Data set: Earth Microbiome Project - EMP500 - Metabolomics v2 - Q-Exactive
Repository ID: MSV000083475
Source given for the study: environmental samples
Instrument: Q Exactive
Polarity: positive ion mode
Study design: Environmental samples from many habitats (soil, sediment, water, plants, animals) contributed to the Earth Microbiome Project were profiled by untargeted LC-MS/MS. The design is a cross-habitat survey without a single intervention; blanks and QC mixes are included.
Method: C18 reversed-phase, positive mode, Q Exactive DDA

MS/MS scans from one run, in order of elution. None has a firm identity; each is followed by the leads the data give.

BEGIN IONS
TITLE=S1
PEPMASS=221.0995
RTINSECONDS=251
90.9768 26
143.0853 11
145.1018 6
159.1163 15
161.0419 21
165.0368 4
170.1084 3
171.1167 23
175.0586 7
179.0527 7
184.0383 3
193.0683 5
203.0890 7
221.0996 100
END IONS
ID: Ion formula C13H17OS+; adduct and structure open. Confidence 0.99.
Peak assignments: m/z 221.0996 C13H17OS+ (precursor) | m/z 203.0890 C13H15S+ (H2O lost) | m/z 193.0683 C11H13OS+ (C2H4 lost) | m/z 179.0527 C10H11OS+ (C3H6 lost) | m/z 175.0586 C11H11S+ (C2H6O lost) | m/z 171.1167 C13H15+ (H2OS lost) | m/z 170.1084 C13H14+• | m/z 165.0368 C9H9OS+ (C4H8 lost) | m/z 161.0419 C10H9S+ (C3H8O lost) | m/z 159.1163 C12H15+ (CH2OS lost) | m/z 145.1018 C11H13+ (C2H4OS lost) | m/z 143.0853 C11H11+ (C2H6OS lost)

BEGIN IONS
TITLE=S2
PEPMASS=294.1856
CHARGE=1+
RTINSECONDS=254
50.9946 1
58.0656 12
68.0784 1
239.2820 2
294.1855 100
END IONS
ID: Tentative composition C20H24NO+. Confidence 0.68.
Peak assignments: m/z 294.1855 C20H24NO+ (precursor) | m/z 58.0656 C3H8N+

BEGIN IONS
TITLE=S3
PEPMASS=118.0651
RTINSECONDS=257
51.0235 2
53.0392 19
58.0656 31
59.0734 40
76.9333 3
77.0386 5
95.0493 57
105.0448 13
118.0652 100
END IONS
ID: Ion formula C8H8N+; adduct and structure open.

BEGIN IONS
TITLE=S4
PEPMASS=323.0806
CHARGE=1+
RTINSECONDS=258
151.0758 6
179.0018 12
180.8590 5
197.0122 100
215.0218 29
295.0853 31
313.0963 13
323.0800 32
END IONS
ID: Likely metal adduct ion. Confidence 0.71.

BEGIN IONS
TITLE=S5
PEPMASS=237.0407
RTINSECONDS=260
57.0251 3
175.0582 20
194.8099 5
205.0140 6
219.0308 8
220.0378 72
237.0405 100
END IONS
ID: Losses from the precursor: H2O to 219.0308. Ranked ion formulas (unconfirmed): C12H13OS2+ (69% of fragment height). Top candidate: [M+H]+ of C12H12OS2. Assuming C12H13OS2+: fragments: 205.0140 C11H9S2+, 175.0582 C11H11S+.

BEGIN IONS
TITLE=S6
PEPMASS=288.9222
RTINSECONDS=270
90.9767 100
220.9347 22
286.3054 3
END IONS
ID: Likely inorganic or metal-containing ion. Confidence 0.65.

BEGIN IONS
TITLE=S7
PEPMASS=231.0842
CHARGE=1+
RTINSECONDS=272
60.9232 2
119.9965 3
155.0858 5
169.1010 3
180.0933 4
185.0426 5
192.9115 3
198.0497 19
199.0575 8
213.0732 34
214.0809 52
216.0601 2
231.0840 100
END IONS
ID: Ion C14H15OS+, likely [M+H]+ of C14H14OS; structure open. Confidence 0.88.
Peak assignments: m/z 231.0840 C14H15OS+ (precursor) | m/z 214.0809 C14H14S+• | m/z 213.0732 C14H13S+ (H2O lost) | m/z 199.0575 C13H11S+ (CH4O lost) | m/z 198.0497 C13H10S+• | m/z 185.0426 C12H9S+ (C2H6O lost) | m/z 169.1010 C13H13+ (CH2OS lost) | m/z 155.0858 C12H11+ (C2H4OS lost)

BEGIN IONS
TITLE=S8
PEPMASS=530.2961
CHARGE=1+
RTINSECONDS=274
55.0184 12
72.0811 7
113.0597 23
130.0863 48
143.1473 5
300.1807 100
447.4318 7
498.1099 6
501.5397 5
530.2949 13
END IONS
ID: Ranked ion formulas (unconfirmed): C26H44NO10+ (74% of fragment height). Assuming C26H44NO10+: peaks explained: 300.1807 C15H26NO5+, 113.0597 C6H9O2+, 55.0184 C3H3O+.

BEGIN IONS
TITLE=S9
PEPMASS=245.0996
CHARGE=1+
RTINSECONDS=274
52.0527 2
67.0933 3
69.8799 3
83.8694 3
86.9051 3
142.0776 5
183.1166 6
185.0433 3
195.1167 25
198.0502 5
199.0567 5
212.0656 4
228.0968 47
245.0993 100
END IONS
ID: Ranked ion formulas (unconfirmed): C15H17OS+ (63% of fragment height). Assuming C15H17OS+: peaks explained: 195.1167 C15H15+, 183.1166 C14H15+.

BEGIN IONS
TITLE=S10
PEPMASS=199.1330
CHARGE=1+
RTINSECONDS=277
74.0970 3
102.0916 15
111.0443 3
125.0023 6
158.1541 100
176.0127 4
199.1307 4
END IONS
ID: Ion formula C11H19O3+; adduct and structure open. This scan alone may not settle the call. Much of the strong signal is not assigned to this ion.

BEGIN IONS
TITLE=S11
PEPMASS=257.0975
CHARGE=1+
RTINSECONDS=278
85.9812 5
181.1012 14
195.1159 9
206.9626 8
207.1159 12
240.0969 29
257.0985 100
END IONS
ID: Ion formula C14H18NaOS+; adduct and structure open. This ion alone may not settle the call.

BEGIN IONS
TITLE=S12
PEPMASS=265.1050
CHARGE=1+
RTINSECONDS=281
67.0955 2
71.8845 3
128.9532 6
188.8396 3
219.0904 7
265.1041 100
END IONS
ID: Tentative composition C12H18NaO5+. This scan alone may not settle the call.

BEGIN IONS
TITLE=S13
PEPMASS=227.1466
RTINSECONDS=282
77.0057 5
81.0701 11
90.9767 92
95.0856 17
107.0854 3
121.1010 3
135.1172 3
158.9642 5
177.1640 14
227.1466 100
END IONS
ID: Ion formula C13H23OS+; adduct and structure open. This scan alone may not settle the call.

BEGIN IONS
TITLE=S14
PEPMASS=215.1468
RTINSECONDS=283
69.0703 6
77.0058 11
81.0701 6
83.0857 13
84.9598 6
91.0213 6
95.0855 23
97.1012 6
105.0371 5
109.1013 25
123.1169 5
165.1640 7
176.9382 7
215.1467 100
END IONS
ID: Ion C12H23OS+, likely [M+H]+ of C12H22OS; structure open. Confidence 0.88.
Peak assignments: m/z 215.1467 C12H23OS+ (precursor) | m/z 165.1640 C12H21+ (H2OS lost) | m/z 123.1169 C9H15+ (C3H8OS lost) | m/z 109.1013 C8H13+ (C4H10OS lost) | m/z 105.0371 C4H9OS+ (C8H14 lost) | m/z 97.1012 C7H13+ (C5H10OS lost) | m/z 95.0855 C7H11+ (C5H12OS lost) | m/z 91.0213 C3H7OS+ (C9H16 lost) | m/z 83.0857 C6H11+ (C6H12OS lost) | m/z 81.0701 C6H9+ (C6H14OS lost) | m/z 77.0058 C2H5OS+ (C10H18 lost) | m/z 69.0703 C5H9+ (C7H14OS lost)

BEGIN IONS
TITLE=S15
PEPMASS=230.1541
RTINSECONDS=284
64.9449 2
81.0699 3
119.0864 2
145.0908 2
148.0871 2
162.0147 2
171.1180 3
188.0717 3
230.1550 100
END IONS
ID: Tentative composition C15H20NO+.

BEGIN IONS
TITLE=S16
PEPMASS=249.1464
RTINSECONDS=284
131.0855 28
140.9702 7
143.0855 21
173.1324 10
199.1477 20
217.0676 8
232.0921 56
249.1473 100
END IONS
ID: Ion formula C13H22NaO3+; adduct and structure open. This ion alone may not settle the call.

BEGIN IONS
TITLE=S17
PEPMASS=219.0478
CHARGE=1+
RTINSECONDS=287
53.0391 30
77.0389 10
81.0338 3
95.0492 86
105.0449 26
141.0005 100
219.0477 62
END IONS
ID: Likely Diphenylsulfone, O=S(=O)(c1ccccc1)c1ccccc1 (C12H10O2S, [M+H]+). Class: Benzene and substituted derivatives. Confidence 0.90.
Structure candidates for C12H10O2S [M+H]+, most likely first: Diphenylsulfone, O=S(=O)(c1ccccc1)c1ccccc1: 90% | not listed: 10%
Peak assignments: m/z 219.0477 C12H11O2S+ (precursor) | m/z 141.0005 C6H5O2S+ (C6H6 lost) | m/z 95.0492 C6H7O+ (C6H4OS lost) | m/z 77.0389 C6H5+ phenyl | m/z 53.0391 C4H5+ (C8H6O2S lost)

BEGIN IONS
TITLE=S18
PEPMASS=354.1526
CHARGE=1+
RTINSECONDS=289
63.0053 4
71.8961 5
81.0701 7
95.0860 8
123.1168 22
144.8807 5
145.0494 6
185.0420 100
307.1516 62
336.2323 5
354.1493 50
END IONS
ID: Ranked ion formulas (unconfirmed): C21H24NO2S+ (71% of fragment height); C15H25NNaO7+ (78% of fragment height). Top candidate: [M+H]+ of C21H23NO2S. Assuming C21H24NO2S+: main product ions: 185.0420 C12H9S+, 123.1168 C9H15+, 95.0860 C7H11+, 81.0701 C6H9+.

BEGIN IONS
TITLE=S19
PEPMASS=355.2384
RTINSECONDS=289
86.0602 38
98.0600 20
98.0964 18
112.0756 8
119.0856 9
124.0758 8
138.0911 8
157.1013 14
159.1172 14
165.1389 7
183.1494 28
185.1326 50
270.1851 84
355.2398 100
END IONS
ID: Tentative composition C22H31N2O2+. Confidence 0.82.
Peak assignments: m/z 355.2398 C22H31N2O2+ (precursor) | m/z 270.1851 C18H24NO+ (C4H7NO lost) | m/z 185.1326 C14H17+ (C8H14N2O2 lost) | m/z 183.1494 C10H19N2O+ (C12H12O lost) | m/z 165.1389 C10H17N2+ (C12H14O2 lost) | m/z 159.1172 C12H15+ (C10H16N2O2 lost) | m/z 157.1013 C12H13+ (C10H18N2O2 lost) | m/z 138.0911 C8H12NO+ | m/z 124.0758 C7H10NO+ | m/z 119.0856 C9H11+ | m/z 112.0756 C6H10NO+ | m/z 98.0964 C6H12N+ | m/z 98.0600 C5H8NO+ | m/z 86.0602 C4H8NO+

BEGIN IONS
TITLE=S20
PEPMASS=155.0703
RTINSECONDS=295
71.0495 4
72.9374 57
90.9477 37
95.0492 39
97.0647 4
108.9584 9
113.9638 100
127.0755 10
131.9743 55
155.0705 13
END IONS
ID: Ion formula C8H11O3+; adduct and structure open. Much of the strong signal is not assigned to this ion.

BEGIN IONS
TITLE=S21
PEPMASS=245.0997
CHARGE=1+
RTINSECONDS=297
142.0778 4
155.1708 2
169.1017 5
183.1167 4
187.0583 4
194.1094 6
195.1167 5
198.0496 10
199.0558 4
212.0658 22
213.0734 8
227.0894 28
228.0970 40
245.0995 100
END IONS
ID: Tentative composition C15H17OS+. Confidence 0.53.
Peak assignments: m/z 245.0995 C15H17OS+ (precursor) | m/z 228.0970 C15H16S+• | m/z 227.0894 C15H15S+ (H2O lost) | m/z 213.0734 C14H13S+ (CH4O lost) | m/z 212.0658 C14H12S+• | m/z 198.0496 C13H10S+• | m/z 195.1167 C15H15+ (H2OS lost) | m/z 194.1094 C15H14+• | m/z 187.0583 C12H11S+ (C3H6O lost) | m/z 183.1167 C14H15+ (CH2OS lost) | m/z 169.1017 C13H13+ (C2H4OS lost) | m/z 142.0778 C11H10+•

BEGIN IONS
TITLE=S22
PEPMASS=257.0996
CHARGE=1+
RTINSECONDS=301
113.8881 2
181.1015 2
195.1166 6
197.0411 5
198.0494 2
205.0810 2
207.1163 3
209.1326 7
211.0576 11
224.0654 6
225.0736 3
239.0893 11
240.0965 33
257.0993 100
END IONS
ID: Losses from the precursor: H2O to 239.0893, C2H6O to 211.0576. Ranked ion formulas (unconfirmed): C16H17OS+ (75% of fragment height); C10H18NaO6+ (51% of fragment height). Assuming C16H17OS+: assigned ions: 239.0893 C16H15S+, 225.0736 C15H13S+, 211.0576 C14H11S+, 209.1326 C16H17+, 207.1163 C16H15+, 197.0411 C13H9S+, 195.1166 C15H15+, 181.1015 C14H13+.

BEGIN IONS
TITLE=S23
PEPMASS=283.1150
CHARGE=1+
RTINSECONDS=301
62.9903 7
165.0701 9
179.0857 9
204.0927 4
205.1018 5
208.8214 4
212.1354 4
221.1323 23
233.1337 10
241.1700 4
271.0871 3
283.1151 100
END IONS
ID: Tentative composition C18H19OS+. Confidence 0.55.
Structure candidates for C18H18OS [M+H]+, most likely first: O=S1Cc2cc3c(c(-c4ccccc4)c2C1)CCCC3: 39% | O=S1Cc2cc3ccccc3c(C3=CCCCC3)c2C1: 4% | not listed: 57%
Peak assignments: m/z 283.1151 C18H19OS+ (precursor) | m/z 221.1323 C17H17+ (CH2OS lost) | m/z 205.1018 C16H13+ (C2H6OS lost) | m/z 204.0927 C16H12+• | m/z 179.0857 C14H11+ (C4H8OS lost) | m/z 165.0701 C13H9+ (C5H10OS lost) | m/z 62.9903 CH3OS+

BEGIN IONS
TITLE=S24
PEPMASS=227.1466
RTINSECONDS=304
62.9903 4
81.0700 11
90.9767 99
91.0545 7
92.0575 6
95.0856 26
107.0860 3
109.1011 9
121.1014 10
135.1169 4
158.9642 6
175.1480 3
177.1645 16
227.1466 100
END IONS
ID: Ion formula C13H23OS+; adduct and structure open. This scan alone may not settle the call.

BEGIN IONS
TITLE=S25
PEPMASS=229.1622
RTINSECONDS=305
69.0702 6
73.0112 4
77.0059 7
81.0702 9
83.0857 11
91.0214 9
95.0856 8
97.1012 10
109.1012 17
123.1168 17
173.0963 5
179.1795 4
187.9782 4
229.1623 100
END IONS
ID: Ion C13H25OS+, likely [M+H]+ of C13H24OS; structure open. Confidence 0.78.
Peak assignments: m/z 229.1623 C13H25OS+ (precursor) | m/z 179.1795 C13H23+ (H2OS lost) | m/z 123.1168 C9H15+ (C4H10OS lost) | m/z 109.1012 C8H13+ (C5H12OS lost) | m/z 97.1012 C7H13+ (C6H12OS lost) | m/z 95.0856 C7H11+ (C6H14OS lost) | m/z 91.0214 C3H7OS+ (C10H18 lost) | m/z 83.0857 C6H11+ (C7H14OS lost) | m/z 81.0702 C6H9+ (C7H16OS lost) | m/z 77.0059 C2H5OS+ (C11H20 lost) | m/z 73.0112 C3H5S+ (C10H20O lost) | m/z 69.0702 C5H9+ (C8H16OS lost)

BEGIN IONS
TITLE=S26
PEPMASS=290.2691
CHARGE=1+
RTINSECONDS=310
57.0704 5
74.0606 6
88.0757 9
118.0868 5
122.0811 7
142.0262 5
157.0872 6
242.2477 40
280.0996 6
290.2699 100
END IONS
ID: Ion C16H36NO3+, likely [M+H]+ of C16H35NO3; structure open. Class: Organonitrogen compounds. Confidence 0.76.
Structure candidates for C16H35NO3 [M+H]+, most likely first: N,N-bis(2-hydroxyethyl)dodecan-1-amine oxide, CCCCCCCCCCCC[N+]([O-])(CCO)CCO: 46% | not listed: 54%
Peak assignments: m/z 290.2699 C16H36NO3+ (precursor) | m/z 242.2477 C15H32NO+ (CH4O2 lost) | m/z 122.0811 C4H12NO3+ (C12H24 lost) | m/z 118.0868 C5H12NO2+ (C11H24O lost) | m/z 88.0757 C4H10NO+ | m/z 74.0606 C3H8NO+ | m/z 57.0704 C4H9+

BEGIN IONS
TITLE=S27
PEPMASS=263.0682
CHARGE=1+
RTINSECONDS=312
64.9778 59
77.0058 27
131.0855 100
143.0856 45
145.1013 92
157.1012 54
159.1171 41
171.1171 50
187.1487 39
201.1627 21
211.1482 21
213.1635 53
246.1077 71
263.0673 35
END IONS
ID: Tentative composition C15H12NaO3+. This ion alone may not settle the call.

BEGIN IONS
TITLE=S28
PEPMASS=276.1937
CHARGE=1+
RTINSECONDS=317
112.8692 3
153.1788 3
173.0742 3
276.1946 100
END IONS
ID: Ion formula C15H27NNaO2+; adduct and structure open. This ion alone may not settle the call.

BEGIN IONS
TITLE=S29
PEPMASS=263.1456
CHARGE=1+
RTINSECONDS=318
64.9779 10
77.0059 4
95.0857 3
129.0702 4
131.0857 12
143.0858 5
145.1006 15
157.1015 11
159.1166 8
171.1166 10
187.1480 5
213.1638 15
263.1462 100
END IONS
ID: By mass alone: 171.1166 C13H15+, 159.1166 C12H15+, 157.1015 C12H13+, 143.0858 C11H11+, 131.0857 C10H11+, 129.0702 C10H9+, 95.0857 C7H11+.
